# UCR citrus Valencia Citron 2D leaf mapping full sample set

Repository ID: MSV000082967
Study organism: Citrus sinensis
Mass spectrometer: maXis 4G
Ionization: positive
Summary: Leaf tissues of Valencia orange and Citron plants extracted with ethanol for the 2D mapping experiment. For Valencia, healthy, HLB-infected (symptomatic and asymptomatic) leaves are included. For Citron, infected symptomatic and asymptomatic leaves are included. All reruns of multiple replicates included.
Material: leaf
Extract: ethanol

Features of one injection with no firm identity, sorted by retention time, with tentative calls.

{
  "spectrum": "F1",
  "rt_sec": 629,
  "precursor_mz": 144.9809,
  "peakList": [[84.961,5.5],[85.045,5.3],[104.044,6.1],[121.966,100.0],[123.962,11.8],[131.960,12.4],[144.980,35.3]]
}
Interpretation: Likely inorganic or metal-containing ion. Confidence 0.80.

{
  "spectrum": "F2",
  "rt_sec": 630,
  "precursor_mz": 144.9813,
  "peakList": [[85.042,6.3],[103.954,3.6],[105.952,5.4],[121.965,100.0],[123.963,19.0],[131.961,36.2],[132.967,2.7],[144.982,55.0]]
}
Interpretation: Likely inorganic or metal-containing ion. Confidence 0.80.

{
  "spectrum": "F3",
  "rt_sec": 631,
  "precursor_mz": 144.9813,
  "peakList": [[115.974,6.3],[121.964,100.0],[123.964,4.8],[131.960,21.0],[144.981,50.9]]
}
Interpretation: Likely inorganic or metal-containing ion. Confidence 0.80.

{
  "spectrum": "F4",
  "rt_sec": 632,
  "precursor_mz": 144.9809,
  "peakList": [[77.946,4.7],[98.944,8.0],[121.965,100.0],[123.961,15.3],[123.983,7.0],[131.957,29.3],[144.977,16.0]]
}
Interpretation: Likely inorganic or metal-containing ion. Confidence 0.80.

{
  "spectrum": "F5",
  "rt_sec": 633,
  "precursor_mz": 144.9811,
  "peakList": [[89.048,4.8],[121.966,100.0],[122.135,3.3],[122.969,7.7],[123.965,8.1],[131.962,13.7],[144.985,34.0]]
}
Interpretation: Likely inorganic or metal-containing ion. Confidence 0.80.

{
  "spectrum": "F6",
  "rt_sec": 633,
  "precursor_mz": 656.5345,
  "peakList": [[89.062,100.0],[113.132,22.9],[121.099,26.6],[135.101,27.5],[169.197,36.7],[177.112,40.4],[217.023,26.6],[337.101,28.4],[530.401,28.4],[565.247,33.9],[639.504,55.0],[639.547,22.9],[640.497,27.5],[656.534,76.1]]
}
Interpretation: Losses from the precursor: NH3 to 639.504. Small ions: 135.101 C6H15O3+, 113.132 C8H17+.

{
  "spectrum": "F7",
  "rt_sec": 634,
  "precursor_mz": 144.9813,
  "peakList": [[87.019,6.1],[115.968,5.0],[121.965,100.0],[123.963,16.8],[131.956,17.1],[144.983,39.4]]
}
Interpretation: Likely inorganic or metal-containing ion. Confidence 0.80.

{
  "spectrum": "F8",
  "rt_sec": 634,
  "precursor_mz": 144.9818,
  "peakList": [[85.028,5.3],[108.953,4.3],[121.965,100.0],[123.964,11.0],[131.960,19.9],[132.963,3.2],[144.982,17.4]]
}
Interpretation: Likely inorganic or metal-containing ion. Confidence 0.80.

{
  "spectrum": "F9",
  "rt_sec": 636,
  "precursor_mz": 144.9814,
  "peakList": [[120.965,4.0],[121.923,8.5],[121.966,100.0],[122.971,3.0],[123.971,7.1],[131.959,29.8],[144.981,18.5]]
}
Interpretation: Likely inorganic or metal-containing ion. Confidence 0.80.

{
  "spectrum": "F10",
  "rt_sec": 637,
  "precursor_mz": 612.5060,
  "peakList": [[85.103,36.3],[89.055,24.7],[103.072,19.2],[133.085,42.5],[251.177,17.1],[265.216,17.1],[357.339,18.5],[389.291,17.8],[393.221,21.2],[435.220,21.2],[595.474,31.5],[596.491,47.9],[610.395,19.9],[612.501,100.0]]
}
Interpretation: Best ion formula, uncertain: C32H70NO9+. A better scan would help confirm this.

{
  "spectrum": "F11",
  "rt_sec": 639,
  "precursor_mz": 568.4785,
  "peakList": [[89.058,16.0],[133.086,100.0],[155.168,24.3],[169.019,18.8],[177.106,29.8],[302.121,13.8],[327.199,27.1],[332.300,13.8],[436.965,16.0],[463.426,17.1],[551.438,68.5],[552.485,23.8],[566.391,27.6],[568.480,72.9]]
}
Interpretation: Small ions: 89.058 C4H9O2+.

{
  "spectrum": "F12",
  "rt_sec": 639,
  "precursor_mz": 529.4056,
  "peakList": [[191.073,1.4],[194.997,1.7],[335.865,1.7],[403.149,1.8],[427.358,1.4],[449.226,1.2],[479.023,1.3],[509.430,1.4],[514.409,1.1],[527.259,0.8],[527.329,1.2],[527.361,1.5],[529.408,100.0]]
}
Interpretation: Best ion formula, uncertain: C28H58NaO7+. Another ion of the same compound would help confirm this.

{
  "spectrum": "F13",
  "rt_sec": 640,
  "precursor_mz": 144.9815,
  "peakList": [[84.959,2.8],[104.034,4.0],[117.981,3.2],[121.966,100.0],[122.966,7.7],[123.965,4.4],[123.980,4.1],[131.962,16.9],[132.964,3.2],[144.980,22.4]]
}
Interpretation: Likely inorganic or metal-containing ion. Confidence 0.80.

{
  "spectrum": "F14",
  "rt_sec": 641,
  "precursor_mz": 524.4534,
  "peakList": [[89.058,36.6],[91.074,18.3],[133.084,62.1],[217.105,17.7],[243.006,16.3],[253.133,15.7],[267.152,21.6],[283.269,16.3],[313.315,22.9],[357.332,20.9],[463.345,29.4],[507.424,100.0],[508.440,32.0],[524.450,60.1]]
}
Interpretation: Best ion formula, uncertain: C28H62NO7+. A better scan would help confirm this.

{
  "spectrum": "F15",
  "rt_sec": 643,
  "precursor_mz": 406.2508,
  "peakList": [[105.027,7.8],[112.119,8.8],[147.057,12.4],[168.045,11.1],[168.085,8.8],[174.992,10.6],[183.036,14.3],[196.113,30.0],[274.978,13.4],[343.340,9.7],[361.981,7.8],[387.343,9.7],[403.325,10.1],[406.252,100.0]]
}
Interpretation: The ion is C30H32N+. A better scan would help confirm this.

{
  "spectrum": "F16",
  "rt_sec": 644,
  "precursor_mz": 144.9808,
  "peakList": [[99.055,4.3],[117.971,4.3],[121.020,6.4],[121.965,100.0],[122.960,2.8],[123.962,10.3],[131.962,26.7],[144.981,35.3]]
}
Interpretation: Likely inorganic or metal-containing ion. Confidence 0.80.

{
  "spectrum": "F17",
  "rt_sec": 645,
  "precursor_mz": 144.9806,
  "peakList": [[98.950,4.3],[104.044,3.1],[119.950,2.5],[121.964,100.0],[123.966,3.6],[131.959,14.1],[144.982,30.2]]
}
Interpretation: Best ion formula, uncertain: C2H7ClO3P+. A better scan would help confirm this. Much of the strong signal is not assigned to this ion.

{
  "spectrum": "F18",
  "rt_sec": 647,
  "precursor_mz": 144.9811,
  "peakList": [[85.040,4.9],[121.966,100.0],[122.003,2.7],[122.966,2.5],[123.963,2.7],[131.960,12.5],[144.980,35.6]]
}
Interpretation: Likely inorganic or metal-containing ion. Confidence 0.80.

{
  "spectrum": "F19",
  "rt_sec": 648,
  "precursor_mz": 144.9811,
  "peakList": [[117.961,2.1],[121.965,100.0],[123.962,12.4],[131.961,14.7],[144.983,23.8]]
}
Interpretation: Likely inorganic or metal-containing ion. Confidence 0.80.

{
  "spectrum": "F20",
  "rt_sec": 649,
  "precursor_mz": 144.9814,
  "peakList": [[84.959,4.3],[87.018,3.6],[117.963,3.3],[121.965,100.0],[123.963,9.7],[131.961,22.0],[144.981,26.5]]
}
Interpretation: Likely inorganic or metal-containing ion. Confidence 0.80.

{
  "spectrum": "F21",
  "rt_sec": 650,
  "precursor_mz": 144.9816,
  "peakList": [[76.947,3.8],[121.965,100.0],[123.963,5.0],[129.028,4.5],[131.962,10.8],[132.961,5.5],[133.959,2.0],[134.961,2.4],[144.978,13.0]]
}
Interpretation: Likely inorganic or metal-containing ion. Confidence 0.80.

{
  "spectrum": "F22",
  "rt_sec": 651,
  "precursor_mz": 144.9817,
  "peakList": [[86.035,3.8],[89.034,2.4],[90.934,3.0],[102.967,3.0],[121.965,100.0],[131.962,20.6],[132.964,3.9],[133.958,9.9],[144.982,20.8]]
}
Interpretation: Likely inorganic or metal-containing ion. Confidence 0.80.

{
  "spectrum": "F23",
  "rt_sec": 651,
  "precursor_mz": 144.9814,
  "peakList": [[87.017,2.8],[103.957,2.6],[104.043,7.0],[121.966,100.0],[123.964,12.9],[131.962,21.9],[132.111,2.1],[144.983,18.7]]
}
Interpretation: Likely inorganic or metal-containing ion. Confidence 0.80.

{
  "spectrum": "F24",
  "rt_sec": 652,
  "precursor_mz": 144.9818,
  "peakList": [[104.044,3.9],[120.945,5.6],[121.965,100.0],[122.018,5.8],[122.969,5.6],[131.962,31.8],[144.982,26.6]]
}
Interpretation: Likely inorganic or metal-containing ion. Confidence 0.80.

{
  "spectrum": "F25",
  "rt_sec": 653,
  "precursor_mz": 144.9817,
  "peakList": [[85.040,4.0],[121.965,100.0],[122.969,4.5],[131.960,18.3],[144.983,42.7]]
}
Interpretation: Likely inorganic or metal-containing ion. Confidence 0.80.

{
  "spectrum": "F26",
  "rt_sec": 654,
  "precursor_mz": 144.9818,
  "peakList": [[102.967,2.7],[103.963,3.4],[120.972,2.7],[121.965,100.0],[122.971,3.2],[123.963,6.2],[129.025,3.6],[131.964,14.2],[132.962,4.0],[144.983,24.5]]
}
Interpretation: Likely inorganic or metal-containing ion. Confidence 0.80.

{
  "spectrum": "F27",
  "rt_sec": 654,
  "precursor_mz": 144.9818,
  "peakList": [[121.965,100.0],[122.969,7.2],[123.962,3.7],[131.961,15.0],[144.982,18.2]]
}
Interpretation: Likely inorganic or metal-containing ion. Confidence 0.80.

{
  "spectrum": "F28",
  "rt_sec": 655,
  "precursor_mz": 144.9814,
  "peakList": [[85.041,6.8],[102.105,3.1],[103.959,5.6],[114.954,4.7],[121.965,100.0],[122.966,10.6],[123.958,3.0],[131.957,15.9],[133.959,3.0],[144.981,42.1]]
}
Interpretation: Best ion formula, uncertain: C2H7ClO3P+. A better scan would help confirm this. Much of the strong signal is not assigned to this ion.

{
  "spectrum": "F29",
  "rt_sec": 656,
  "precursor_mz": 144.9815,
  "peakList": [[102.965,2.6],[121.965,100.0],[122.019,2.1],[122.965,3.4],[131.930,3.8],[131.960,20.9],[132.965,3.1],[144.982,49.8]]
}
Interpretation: Likely inorganic or metal-containing ion. Confidence 0.80.
